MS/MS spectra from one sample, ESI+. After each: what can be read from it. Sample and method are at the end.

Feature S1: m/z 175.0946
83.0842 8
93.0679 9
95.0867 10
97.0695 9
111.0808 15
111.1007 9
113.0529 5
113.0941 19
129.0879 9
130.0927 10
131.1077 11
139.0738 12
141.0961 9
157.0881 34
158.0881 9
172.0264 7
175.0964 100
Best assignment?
The ion is C8H15O4+. A better scan would help confirm this. Observed at 2.7 min.

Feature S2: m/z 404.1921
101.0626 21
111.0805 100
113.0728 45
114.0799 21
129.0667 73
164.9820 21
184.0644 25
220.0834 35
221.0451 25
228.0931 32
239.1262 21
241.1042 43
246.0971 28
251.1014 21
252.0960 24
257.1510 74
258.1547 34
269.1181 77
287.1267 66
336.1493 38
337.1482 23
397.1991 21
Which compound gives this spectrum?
Low-mass fragments fit 113.0728 C5H9N2O+. Candidate ion formulas, none certain: C19H26N5O5+, score 0.11. Observed at 2.8 min.

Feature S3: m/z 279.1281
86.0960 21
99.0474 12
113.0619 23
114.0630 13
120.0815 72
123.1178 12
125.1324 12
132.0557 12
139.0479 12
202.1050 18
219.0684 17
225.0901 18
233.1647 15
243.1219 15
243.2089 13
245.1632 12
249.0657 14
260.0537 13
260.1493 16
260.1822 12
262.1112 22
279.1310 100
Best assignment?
Low-mass fragments fit 125.1324 C9H17+, 123.1178 C9H15+, 86.0960 C5H12N+. Observed at 2.6 min.

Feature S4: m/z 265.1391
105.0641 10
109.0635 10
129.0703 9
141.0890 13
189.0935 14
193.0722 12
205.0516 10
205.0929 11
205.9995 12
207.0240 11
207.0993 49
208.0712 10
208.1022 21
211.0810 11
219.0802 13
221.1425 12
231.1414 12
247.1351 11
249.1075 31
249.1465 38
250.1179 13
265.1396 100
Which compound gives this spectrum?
Low-mass fragments fit 105.0641 C3H9N2O2+. Candidate ion formulas, none certain: C10H21N2O6+, score 0.28. Observed at 2.7 min.

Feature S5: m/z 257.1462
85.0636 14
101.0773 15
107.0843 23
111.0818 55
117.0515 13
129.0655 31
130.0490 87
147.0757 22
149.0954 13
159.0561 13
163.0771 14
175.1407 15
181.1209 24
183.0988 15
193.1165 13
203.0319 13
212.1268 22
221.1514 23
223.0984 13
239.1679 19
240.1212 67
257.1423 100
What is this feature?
Losses from the precursor: NH3 to 240.1212, CH3NO to 212.1268. Observed at 2.7 min.

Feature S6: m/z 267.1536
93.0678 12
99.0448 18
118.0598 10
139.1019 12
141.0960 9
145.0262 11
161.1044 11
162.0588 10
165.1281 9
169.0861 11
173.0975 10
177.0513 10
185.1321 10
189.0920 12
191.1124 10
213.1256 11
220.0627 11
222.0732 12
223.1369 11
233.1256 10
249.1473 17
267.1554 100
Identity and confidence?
Ion formula probably C13H24NaO4+. A better scan would help confirm this. Observed at 2.6 min.

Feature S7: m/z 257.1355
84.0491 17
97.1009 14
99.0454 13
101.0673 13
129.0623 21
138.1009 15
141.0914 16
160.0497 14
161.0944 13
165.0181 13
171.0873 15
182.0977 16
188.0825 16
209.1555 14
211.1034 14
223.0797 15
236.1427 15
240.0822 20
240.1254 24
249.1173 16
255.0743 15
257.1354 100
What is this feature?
Ion formula probably C11H22NaO5+. Another ion of the same compound would help confirm this. Some main peaks are unassigned, so the spectrum may be mixed. Observed at 2.7 min.

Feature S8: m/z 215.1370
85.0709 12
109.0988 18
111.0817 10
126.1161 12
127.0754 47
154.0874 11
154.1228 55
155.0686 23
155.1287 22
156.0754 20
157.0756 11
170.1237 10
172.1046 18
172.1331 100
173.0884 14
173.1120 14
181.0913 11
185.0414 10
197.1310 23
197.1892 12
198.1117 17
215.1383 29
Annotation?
Likely formula C10H18N2O3 ([M+H]+, ion C10H19N2O3+). A better scan would help confirm this. Observed at 2.6 min.
Candidates for C10H18N2O3 [M+H]+, with the chance of each: Dethiobiotin, CC1NC(=O)NC1CCCCCC(=O)O, p=0.35; 2-[1-[(carbamoylamino)methyl]cyclohexyl]acetic acid, NC(=O)NCC1(CC(=O)O)CCCCC1, p=0.14; other, p=0.51
Peaks: 111.0817 C7H11O+ (C3H8N2O2 lost); 127.0754 C7H11O2+ (C3H8N2O lost); 154.0874 C8H12NO2+ (C2H7NO lost); 154.1228 C9H16NO+ (CH3NO2 lost); 155.0686 C8H11O3+ (C2H8N2 lost); 172.1331 C9H18NO2+ (HNCO lost); 198.1117 C10H16NO3+ (NH3 lost); 215.1383 C10H19N2O3+ (precursor)

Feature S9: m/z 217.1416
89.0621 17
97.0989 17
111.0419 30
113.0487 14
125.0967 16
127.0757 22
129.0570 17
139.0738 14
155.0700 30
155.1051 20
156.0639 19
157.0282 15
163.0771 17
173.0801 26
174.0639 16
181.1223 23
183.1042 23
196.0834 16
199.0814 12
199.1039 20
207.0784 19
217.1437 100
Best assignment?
Losses from the precursor: 2 H2O to 181.1223. Observed at 2.7 min.

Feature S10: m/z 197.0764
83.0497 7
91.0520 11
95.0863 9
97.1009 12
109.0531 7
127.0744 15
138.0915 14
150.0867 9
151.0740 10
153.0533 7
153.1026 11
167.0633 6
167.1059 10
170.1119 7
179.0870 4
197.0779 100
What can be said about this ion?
Likely formula C8H14O4 ([M+Na]+, ion C8H14NaO4+). A better scan would help confirm this. Observed at 2.6 min.
Candidates for C8H14O4 [M+Na]+, with the chance of each: Fructone, CCOC(=O)CC1(C)OCCO1, p=0.27; other, p=0.73
Peaks: 83.0497 C5H7O+ (C3H7NaO3 lost); 95.0863 C7H11+ (CH3NaO4 lost); 151.0740 C7H12NaO2+ (CH2O2 lost); 197.0779 C8H14NaO4+ (precursor)

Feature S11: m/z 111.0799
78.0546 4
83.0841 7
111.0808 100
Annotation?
Ion formula probably C7H11O+. A better scan would help confirm this. Observed at 2.8 min.
Candidates for C7H10O [M+H]+, with the chance of each: 2,3-Dimethyl-2-cyclopenten-1-one, CC1=C(C)C(=O)CC1, p=0.05; 3,4-Dimethylcyclopent-2-enone, CC1=CC(=O)CC1C, p=0.03; 2-methylcyclohex-2-en-1-one, CC1=CCCCC1=O, p=0.03; other, p=0.89
Peaks: 83.0841 C6H11+ (CO lost); 111.0808 C7H11O+ (precursor)

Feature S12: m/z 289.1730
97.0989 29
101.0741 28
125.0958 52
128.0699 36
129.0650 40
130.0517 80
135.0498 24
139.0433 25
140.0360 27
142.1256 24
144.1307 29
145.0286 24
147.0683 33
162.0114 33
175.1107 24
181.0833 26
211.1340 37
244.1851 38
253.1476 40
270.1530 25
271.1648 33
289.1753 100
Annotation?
The ion is C13H25N2O5+. A better scan would help confirm this. Observed at 2.7 min.

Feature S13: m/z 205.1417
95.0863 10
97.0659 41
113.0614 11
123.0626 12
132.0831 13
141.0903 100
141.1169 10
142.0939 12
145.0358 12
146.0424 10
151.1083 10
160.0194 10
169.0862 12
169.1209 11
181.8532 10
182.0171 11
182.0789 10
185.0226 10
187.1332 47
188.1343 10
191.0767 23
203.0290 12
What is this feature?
Ion formula probably C10H21O4+. Observed at 2.7 min.
Peaks: 95.0863 C7H11+ (C3H10O4 lost); 97.0659 C6H9O+ (C4H12O3 lost); 141.0903 C8H13O2+ (C2H8O2 lost); 169.1209 C10H17O2+ (2 H2O lost); 187.1332 C10H19O3+ (H2O lost)

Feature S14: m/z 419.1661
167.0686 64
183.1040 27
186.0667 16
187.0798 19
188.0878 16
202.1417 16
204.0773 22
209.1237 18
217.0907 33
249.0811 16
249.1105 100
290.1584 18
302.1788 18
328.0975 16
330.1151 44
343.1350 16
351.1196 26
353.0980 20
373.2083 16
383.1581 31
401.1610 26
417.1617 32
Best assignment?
The ion is C22H27O8+. A better scan would help confirm this. Observed at 2.7 min.

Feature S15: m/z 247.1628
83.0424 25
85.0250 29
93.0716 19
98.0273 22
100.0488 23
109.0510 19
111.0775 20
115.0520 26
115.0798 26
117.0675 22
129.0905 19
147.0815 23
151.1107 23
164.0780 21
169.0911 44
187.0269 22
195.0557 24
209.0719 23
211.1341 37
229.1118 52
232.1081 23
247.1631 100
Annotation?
Not annotated. Observed at 2.6 min.

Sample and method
Organism: Homo sapiens
Acquired on: maXis
Material: skin swab, armpit
Time: Week 3
Method: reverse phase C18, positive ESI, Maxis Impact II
Clinical group: healthy
Study: Lululemon clothes study
Keywords: clothes, beauty
